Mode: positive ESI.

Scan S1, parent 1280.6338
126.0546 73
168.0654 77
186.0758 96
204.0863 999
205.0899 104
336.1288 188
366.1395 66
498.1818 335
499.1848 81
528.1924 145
Fragments with one fitting formula: 168.0654 C8H10NO3+, 126.0546 C6H8NO2+. It comes off at 456 s.

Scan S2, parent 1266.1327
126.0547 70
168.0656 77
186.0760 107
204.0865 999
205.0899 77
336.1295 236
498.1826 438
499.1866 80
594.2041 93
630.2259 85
Fragments with one fitting formula: 168.0656 C8H10NO3+, 126.0547 C6H8NO2+. It comes off at 449 s.

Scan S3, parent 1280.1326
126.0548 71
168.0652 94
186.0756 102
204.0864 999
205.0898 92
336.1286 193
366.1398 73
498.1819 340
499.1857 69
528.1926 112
Fragments with one fitting formula: 168.0652 C8H10NO3+, 126.0548 C6H8NO2+. It comes off at 435 s.

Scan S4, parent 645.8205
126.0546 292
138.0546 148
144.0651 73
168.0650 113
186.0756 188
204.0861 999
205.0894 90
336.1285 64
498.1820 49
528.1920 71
Fragments with one fitting formula: 144.0651 C6H10NO3+, 138.0546 C7H8NO2+, 126.0546 C6H8NO2+. It comes off at 452 s.

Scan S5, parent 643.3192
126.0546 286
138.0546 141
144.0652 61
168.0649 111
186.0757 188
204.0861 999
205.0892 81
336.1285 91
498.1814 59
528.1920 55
Fragments with one fitting formula: 144.0652 C6H10NO3+, 138.0546 C7H8NO2+, 126.0546 C6H8NO2+. It comes off at 427 s.

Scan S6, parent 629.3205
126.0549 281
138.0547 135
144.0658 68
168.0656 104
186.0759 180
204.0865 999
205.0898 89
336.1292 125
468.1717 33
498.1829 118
Fragments with one fitting formula: 168.0656 C8H10NO3+, 144.0658 C6H10NO3+, 138.0547 C7H8NO2+, 126.0549 C6H8NO2+. It comes off at 450 s.

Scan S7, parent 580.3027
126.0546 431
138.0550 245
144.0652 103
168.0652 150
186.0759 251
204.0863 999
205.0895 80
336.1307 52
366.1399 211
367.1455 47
Fragments with one fitting formula: 168.0652 C8H10NO3+, 144.0652 C6H10NO3+, 138.0550 C7H8NO2+, 126.0546 C6H8NO2+. Formula candidates: C29H46N3O7S+, score 0.10. It comes off at 423 s.

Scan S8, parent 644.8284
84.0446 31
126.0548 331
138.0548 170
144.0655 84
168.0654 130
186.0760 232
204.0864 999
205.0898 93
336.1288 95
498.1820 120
Fragments with one fitting formula: 168.0654 C8H10NO3+, 144.0655 C6H10NO3+, 138.0548 C7H8NO2+, 126.0548 C6H8NO2+. It comes off at 429 s.

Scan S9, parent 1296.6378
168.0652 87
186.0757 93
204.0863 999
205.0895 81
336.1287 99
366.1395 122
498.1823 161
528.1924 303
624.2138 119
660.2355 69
Fragments with one fitting formula: 168.0652 C8H10NO3+. It comes off at 455 s.

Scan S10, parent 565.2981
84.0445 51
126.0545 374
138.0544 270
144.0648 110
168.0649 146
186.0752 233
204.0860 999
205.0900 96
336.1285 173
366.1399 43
Fragments with one fitting formula: 144.0648 C6H10NO3+, 84.0445 C4H6NO+. It comes off at 426 s.

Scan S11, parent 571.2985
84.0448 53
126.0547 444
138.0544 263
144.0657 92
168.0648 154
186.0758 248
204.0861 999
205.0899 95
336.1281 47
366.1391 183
Fragments with one fitting formula: 144.0657 C6H10NO3+, 126.0547 C6H8NO2+, 84.0448 C4H6NO+. It comes off at 456 s.

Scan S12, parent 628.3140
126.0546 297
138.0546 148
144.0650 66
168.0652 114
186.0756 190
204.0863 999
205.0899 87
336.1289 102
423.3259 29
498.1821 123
Fragments with one fitting formula: 168.0652 C8H10NO3+, 144.0650 C6H10NO3+, 138.0546 C7H8NO2+, 126.0546 C6H8NO2+. It comes off at 456 s.

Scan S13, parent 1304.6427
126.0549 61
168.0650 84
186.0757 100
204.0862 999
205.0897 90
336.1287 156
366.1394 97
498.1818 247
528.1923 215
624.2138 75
[M+H]+ of C62H98N2O27; a weak lead is Sarasinoside M, CC(=O)NC1C(OC2COC(OC3CCC4(C)C5=CCC6(C)C(=C(CCC4C3(C)C)O5)CCC6C(C)CC(=O)C=C(C)C)C(OC3OC(COC4OC(CO)C(O)C(O)C4OC4OC(CO)C(O)C(O)C4O)C(O)C(O)C3NC(C)=O)C2O)OC(CO)C(O)C1O or something close to it. The selected precursor is its M+1 isotope peak. (p = 0.52). It comes off at 425 s.

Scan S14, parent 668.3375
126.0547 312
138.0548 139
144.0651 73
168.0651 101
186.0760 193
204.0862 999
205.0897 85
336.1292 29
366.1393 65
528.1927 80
Fragments with one fitting formula: 168.0651 C8H10NO3+, 144.0651 C6H10NO3+, 138.0548 C7H8NO2+, 126.0547 C6H8NO2+. It comes off at 446 s.

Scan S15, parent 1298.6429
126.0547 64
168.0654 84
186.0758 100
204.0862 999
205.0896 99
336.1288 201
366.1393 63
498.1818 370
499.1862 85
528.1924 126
Fragments with one fitting formula: 168.0654 C8H10NO3+, 126.0547 C6H8NO2+. It comes off at 438 s.

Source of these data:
Organism: Melophlus (sponge)
Extract: dichloromethane-methanol (1:1)
Setting: Guam
Material: frozen sponge tissue
Method: C18 reversed phase, positive ESI, Bruker ImpactII Qq-TOF
Project: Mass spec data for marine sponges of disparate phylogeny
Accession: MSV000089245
